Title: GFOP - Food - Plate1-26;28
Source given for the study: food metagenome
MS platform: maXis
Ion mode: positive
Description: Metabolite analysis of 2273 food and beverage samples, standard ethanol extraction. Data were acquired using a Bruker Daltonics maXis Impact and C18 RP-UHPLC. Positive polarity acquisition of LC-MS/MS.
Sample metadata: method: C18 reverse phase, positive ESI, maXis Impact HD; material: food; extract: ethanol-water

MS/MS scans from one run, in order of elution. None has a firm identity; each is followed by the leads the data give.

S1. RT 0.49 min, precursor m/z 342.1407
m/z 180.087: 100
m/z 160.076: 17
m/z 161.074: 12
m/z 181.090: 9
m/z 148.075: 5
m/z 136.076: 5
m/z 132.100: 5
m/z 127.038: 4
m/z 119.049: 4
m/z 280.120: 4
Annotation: Mass differences fit C6H10O5 to 180.087.

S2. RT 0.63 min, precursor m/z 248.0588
m/z 184.042: 100 C8H10NO2S+ loss of CH2O2 + H2O
m/z 138.037: 46 C7H8NS+ loss of C2H6O5
m/z 112.022: 19 C5H6NS+ loss of C4H8O5
m/z 156.046: 18
m/z 158.026: 16 C6H8NO2S+ loss of C3H6O3
m/z 144.067: 16
m/z 98.060: 13 C5H8NO+ loss of C4H6O4S
m/z 141.102: 9
m/z 230.048: 9 C9H12NO4S+ loss of H2O
m/z 185.047: 5
Annotation: Best ion formula, uncertain: C9H14NO5S+. Likely class: Carboxylic acids and derivatives.

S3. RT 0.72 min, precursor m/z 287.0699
m/z 138.037: 100 C7H8NS+ loss of C4H7NO5
m/z 259.076: 40 C10H15N2O4S+ loss of CO
m/z 241.064: 24 C10H13N2O3S+ loss of CH2O2
m/z 156.048: 19 C7H10NOS+ loss of C4H5NO4
m/z 126.038: 18 C6H8NS+ loss of C5H7NO5
m/z 229.063: 16
m/z 98.060: 15 C5H8NO+ loss of C6H7NO4S
m/z 139.041: 11
m/z 195.059: 7 C9H11N2OS+ loss of C2H4O4
m/z 213.071: 7
Annotation: Best ion formula, uncertain: C11H15N2O5S+.

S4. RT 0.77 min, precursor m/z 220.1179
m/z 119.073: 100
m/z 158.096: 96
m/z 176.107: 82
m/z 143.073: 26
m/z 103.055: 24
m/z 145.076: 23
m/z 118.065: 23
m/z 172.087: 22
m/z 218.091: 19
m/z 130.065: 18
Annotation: The ion is C9H18NO5+. A better scan would help confirm this. Much of the strong signal is not assigned to this ion.

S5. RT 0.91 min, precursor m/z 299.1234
m/z 194.081: 100 C10H12NO3+ loss of C3H7NO3
m/z 222.076: 80 C11H12NO4+ loss of C2H7NO2
m/z 178.087: 51 C10H12NO2+ loss of C3H7NO4
m/z 246.076: 50 C13H12NO4+ loss of 2 H2O + NH3
m/z 264.087: 25 C13H14NO5+ loss of H2O + NH3
m/z 236.091: 23 C12H14NO4+ loss of CH5NO2
m/z 221.092: 22 C11H13N2O3+ loss of C2H6O3
m/z 148.073: 20
m/z 196.096: 18
m/z 150.091: 17 C9H12NO+ loss of C4H7NO5
Annotation: Best ion formula, uncertain: C13H19N2O6+.

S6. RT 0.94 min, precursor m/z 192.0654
m/z 148.075: 100 C9H10NO+ loss of CO2
m/z 146.060: 73 C9H8NO+ loss of CH2O2
m/z 105.034: 54 C7H5O+ loss of C3H5NO2
m/z 192.067: 35 precursor
m/z 147.067: 33
m/z 130.065: 28 C9H8N+ loss of CH2O3
m/z 118.065: 25 C8H8N+ loss of C2H2O3
m/z 117.059: 20
m/z 120.081: 20 C8H10N+ loss of C2O3
m/z 133.053: 14 C8H7NO+•
Annotation: Ion C10H10NO3+, likely [M+H]+ of C10H9NO3; structure open.

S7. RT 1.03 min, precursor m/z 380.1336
m/z 254.102: 100 C12H16NO5+ loss of C6H6O3
m/z 236.090: 74
m/z 205.049: 21 C11H9O4+ loss of C7H13NO4
m/z 255.105: 17
m/z 120.045: 13 C7H6NO+
m/z 176.068: 9
m/z 111.044: 8 C6H7O2+
m/z 380.133: 8 precursor
m/z 362.121: 7
m/z 237.094: 6
Annotation: Best ion formula, uncertain: C18H22NO8+.

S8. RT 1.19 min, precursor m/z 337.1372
m/z 180.063: 100 C7H11NNaO3+ loss of C7H11NO3
m/z 158.081: 20 C7H12NO3+ loss of C7H10NNaO3
m/z 198.074: 15 C7H13NNaO4+ loss of C7H9NO2
m/z 182.083: 11
m/z 181.067: 8
m/z 84.045: 7 C4H6NO+
m/z 162.078: 7
m/z 208.083: 6 C7H14NO6+ loss of C7H8NNa
m/z 159.082: 3
m/z 130.088: 2
Annotation: Best ion formula, uncertain: C14H22N2NaO6+. This ion alone may not settle the call.

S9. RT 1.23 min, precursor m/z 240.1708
m/z 124.087: 100 C6H10N3+ loss of C6H12O2
m/z 222.160: 75 C12H20N3O+ loss of H2O
m/z 125.071: 73 C6H9N2O+ loss of C6H13NO
m/z 81.046: 57
m/z 107.061: 48 C6H7N2+ loss of C6H15NO2
m/z 142.097: 39 C6H12N3O+ loss of C6H10O
m/z 95.061: 26 C5H7N2+ loss of C7H15NO2
m/z 126.074: 10
m/z 223.165: 8
m/z 134.097: 7 C9H12N+ loss of C3H10N2O2
Annotation: Likely CCCCCC(=O)NC(CO)Cc1cnc[nH]1 (C12H21N3O2, [M+H]+).
Chance of each structure for C12H21N3O2 [M+H]+: CCCCCC(=O)NC(CO)Cc1cnc[nH]1, p=0.73; not listed, p=0.27

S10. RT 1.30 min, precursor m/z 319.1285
m/z 301.117: 100 C16H17N2O4+ loss of H2O
m/z 144.080: 30 C10H10N+ loss of C6H9NO5
m/z 229.097: 24 C13H13N2O2+ loss of C3H6O3
m/z 302.121: 19
m/z 257.092: 18 C14H13N2O3+ loss of C2H6O2
m/z 253.098: 10 C15H13N2O2+ loss of CH6O3
m/z 319.130: 9 precursor
m/z 160.075: 6 C10H10NO+ loss of C6H9NO4
m/z 240.088: 5
m/z 186.081: 5
Annotation: Ion C16H19N2O5+, likely [M+H]+ of C16H18N2O5; structure open.

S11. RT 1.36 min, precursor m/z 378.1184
m/z 378.119: 100 precursor
m/z 360.109: 11 C18H18NO7+ loss of H2O
m/z 319.106: 5 C16H17NO6+•
m/z 361.110: 4
m/z 288.084: 3 C12H16O8+•
m/z 313.095: 3 C17H15NO5+•
Annotation: The ion is C18H20NO8+. A better scan would help confirm this.

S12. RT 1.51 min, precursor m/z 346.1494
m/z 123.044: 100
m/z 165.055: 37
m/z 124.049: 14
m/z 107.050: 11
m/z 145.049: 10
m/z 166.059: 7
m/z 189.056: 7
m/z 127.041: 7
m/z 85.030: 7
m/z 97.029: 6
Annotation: Small ions: 123.044 C7H7O2+, 97.029 C5H5O2+.

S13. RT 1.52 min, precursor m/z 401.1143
m/z 303.138: 100 C13H23N2O4S+ loss of H3PO4
m/z 159.059: 60 C6H11N2OS+
m/z 142.086: 27 C7H12NO2+
m/z 175.055: 25
m/z 184.097: 23 C9H14NO3+
m/z 304.141: 20
m/z 201.071: 16 C6H18O3PS+
m/z 174.059: 12 C7H12NO2S+
m/z 132.047: 11 C5H10NOS+
m/z 261.125: 8 C12H22O4P+ loss of CH4N2O4S
Annotation: [M+H]+ of C13H25N2O8PS; best candidate, uncertain: S-acetylphosphopantotheine, CC(=O)SCCNC(=O)CCNC(=O)C(O)C(C)(C)COP(=O)(O)O. Likely class: Carboxylic acids and derivatives.
Chance of each structure for C13H25N2O8PS [M+H]+: S-acetylphosphopantotheine, CC(=O)SCCNC(=O)CCNC(=O)C(O)C(C)(C)COP(=O)(O)O, p=0.68; not listed, p=0.32

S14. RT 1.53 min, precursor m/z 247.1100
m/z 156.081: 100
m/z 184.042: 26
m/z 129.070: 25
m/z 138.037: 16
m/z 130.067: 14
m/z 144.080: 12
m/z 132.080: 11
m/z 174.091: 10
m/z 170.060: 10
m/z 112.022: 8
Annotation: Best ion formula, uncertain: C10H19N2O3S+. This spectrum alone may not be enough to confirm it.

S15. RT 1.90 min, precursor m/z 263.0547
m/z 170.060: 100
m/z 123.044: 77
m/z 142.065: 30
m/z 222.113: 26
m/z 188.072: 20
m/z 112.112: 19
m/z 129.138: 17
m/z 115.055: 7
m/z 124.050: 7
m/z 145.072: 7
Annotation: Small ions: 142.065 C10H8N+, 123.044 C7H7O2+, 115.055 C9H7+.

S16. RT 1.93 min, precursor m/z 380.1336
m/z 254.102: 100 C12H16NO5+ loss of C6H6O3
m/z 144.081: 26 C10H10N+
m/z 236.090: 16
m/z 255.104: 14
m/z 218.066: 8 C8H12NO6+ loss of C10H10O2
m/z 268.078: 7
m/z 120.044: 6 C7H6NO+
m/z 362.123: 6 C18H20NO7+ loss of H2O
m/z 138.057: 6
m/z 337.137: 5
Annotation: Best ion formula, uncertain: C18H22NO8+.

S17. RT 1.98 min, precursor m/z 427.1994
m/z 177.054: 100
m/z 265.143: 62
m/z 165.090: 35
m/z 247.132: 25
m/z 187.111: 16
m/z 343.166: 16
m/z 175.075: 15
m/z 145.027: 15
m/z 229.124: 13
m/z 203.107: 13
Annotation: No confident match or formula.

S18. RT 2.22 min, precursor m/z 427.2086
m/z 165.090: 100 C10H13O2+
m/z 177.055: 78 C10H9O3+
m/z 164.083: 20 C10H12O2+•
m/z 163.040: 15
m/z 163.112: 13 C11H15O+
m/z 343.168: 12
m/z 145.028: 9 C9H5O2+
m/z 149.096: 8 C10H13O+
m/z 178.058: 7
m/z 177.091: 7 C11H13O2+
Annotation: Ion C20H31N2O8+, likely [M+H]+ of C20H30N2O8; structure open. A better scan would help confirm this.

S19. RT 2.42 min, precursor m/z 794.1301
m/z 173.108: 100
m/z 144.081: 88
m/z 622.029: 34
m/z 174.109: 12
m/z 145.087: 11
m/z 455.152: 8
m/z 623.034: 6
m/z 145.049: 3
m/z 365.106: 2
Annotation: Small ions: 173.108 C11H13N2+, 144.081 C10H10N+.

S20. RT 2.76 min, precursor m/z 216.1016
m/z 170.096: 100 C12H12N+ loss of CH2O2
m/z 168.080: 55 C12H10N+ loss of CH4O2
m/z 155.073: 32 C11H9N+•
m/z 156.083: 14
m/z 129.067: 13
m/z 143.078: 12
m/z 169.086: 10
m/z 128.060: 9
m/z 154.067: 9
m/z 171.099: 9
Annotation: Best ion formula, uncertain: C13H14NO2+. Possibly formed in the source.

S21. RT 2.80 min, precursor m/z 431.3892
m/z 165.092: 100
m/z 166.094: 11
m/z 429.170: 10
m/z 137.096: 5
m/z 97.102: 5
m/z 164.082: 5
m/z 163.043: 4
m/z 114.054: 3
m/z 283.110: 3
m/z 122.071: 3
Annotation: Formula candidates: C29H51O2+ 0.75. Top candidate: [M+H]+ of C29H50O2. Under C29H51O2+: peaks explained: 165.092 C10H13O2+, 137.096 C9H13O+, 97.102 C7H13+.

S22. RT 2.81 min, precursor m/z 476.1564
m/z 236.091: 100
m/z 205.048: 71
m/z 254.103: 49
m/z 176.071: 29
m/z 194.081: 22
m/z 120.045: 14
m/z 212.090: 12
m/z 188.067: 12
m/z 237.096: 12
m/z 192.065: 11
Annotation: Unassigned.

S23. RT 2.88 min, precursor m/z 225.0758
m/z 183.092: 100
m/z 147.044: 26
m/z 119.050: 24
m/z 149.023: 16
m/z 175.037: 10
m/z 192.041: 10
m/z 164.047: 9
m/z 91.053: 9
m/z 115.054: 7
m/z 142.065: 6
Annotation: The ion is C11H13O5+. Much of the strong signal is not assigned to this ion.

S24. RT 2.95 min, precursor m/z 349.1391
m/z 254.082: 100 C15H12NO3+ loss of C2H9NO3
m/z 208.076: 74 C14H10NO+ loss of C3H11NO5
m/z 331.129: 73 C17H19N2O5+ loss of H2O
m/z 211.086: 39 C13H11N2O+ loss of C4H10O5
m/z 329.114: 38
m/z 170.060: 33 C11H8NO+ loss of C6H13NO5
m/z 180.081: 29 C13H10N+ loss of C4H11NO6
m/z 311.103: 27
m/z 230.117: 27 C14H16NO2+ loss of C3H5NO4
m/z 239.081: 25 C14H11N2O2+ loss of C3H10O4
Annotation: Ion C17H21N2O6+, likely [M+H]+ of C17H20N2O6; structure open.

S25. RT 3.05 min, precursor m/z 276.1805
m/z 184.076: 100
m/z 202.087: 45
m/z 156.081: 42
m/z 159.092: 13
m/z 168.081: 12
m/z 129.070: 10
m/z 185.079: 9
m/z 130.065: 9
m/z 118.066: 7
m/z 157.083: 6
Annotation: Small ions: 159.092 C10H11N2+.

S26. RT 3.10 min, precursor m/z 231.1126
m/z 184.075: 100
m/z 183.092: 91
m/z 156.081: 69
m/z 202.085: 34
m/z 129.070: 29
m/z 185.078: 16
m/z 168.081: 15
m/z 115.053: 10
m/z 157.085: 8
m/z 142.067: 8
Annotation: Mass differences fit C2H5NO2 to 156.081. Formula candidates: C13H15N2O2+ 0.88. Top candidate: [M+H]+ of C13H14N2O2. Under C13H15N2O2+: main product ions: 202.085 C12H12NO2+, 184.075 C12H10NO+, 183.092 C12H11N2+, 168.081 C12H10N+, 156.081 C11H10N+, 129.070 C10H9+.

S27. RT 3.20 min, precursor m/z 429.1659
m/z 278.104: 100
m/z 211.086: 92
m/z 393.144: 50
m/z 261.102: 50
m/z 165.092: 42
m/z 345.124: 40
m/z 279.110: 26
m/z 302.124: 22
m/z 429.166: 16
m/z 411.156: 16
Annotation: Mass differences fit H2O to 411.156, 2 H2O to 393.144. Small ions: 165.092 C10H13O2+.

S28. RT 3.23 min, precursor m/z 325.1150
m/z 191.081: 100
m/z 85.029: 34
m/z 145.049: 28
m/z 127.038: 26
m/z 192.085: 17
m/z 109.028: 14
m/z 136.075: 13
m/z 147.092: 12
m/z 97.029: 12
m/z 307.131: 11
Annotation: Small ions: 147.092 C9H11N2+, 97.029 C5H5O2+.

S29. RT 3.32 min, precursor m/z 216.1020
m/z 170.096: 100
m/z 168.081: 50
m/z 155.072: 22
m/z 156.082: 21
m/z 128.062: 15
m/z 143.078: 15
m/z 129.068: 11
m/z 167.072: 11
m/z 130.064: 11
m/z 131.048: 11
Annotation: Mass differences fit CH2O2 to 170.096, C2H4O2 to 156.082.

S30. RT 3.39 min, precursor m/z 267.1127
m/z 267.113: 100 precursor
m/z 223.087: 17 C14H11N2O+ loss of C2H4O
m/z 211.086: 13 C13H11N2O+ loss of C3H4O
m/z 146.097: 12 C10H12N+ loss of C6H3NO2
m/z 249.103: 12 C16H13N2O+ loss of H2O
m/z 221.107: 7 C15H13N2+ loss of CH2O2
m/z 206.085: 6 C14H10N2+•
m/z 169.076: 5 C11H9N2+ loss of C5H6O2
m/z 193.075: 5
m/z 239.081: 5
Annotation: Best ion formula, uncertain: C16H15N2O2+. A better scan would help confirm this.
Chance of each structure for C16H14N2O2 [M+H]+: Cc1ccc(Nc2nc3ccc(C)cc3c(=O)o2)cc1, p=0.12; not listed, p=0.88

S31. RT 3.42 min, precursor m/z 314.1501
m/z 156.081: 100 C11H10N+ loss of C6H10N2O3
m/z 144.079: 26
m/z 168.081: 23 C12H10N+ loss of C5H10N2O3
m/z 283.110: 17
m/z 285.123: 12 C16H17N2O3+ loss of CH3N
m/z 157.085: 12
m/z 229.097: 10 C13H13N2O2+ loss of C4H7NO
m/z 211.085: 9
m/z 129.069: 9 C10H9+ loss of C7H11N3O3
m/z 297.123: 6 C17H17N2O3+ loss of NH3
Annotation: Ion C17H20N3O3+, likely [M+H]+ of C17H19N3O3; structure open.
Chance of each structure for C17H19N3O3 [M+H]+: CC1c2[nH]c3ccccc3c2CC2C(=O)N(CCO)CC(=O)N21, p=0.20; not listed, p=0.80

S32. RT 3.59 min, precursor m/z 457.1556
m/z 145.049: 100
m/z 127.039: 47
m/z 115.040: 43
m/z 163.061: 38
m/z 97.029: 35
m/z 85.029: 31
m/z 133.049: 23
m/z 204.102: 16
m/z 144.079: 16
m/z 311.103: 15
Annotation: Small ions: 127.039 C6H7O3+, 97.029 C5H5O2+, 85.029 C4H5O2+.

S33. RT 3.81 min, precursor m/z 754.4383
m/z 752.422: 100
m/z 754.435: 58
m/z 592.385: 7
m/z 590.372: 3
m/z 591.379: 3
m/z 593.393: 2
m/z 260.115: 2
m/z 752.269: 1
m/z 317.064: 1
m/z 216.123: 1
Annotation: Best ion formula, uncertain: C39H64NO13+. This ion alone may not settle the call.

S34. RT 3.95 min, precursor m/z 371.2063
m/z 133.101: 100 C10H13+
m/z 137.096: 86 C9H13O+
m/z 209.154: 68 C13H21O2+ loss of C6H10O5
m/z 165.128: 48 C11H17O+
m/z 151.112: 44 C10H15O+
m/z 191.144: 38 C13H19O+ loss of C6H12O6
m/z 149.133: 27 C11H17+
m/z 121.103: 20
m/z 135.080: 18 C9H11O+
m/z 263.082: 15
Annotation: Ion C19H31O7+, likely [M+H]+ of C19H30O7; structure open.
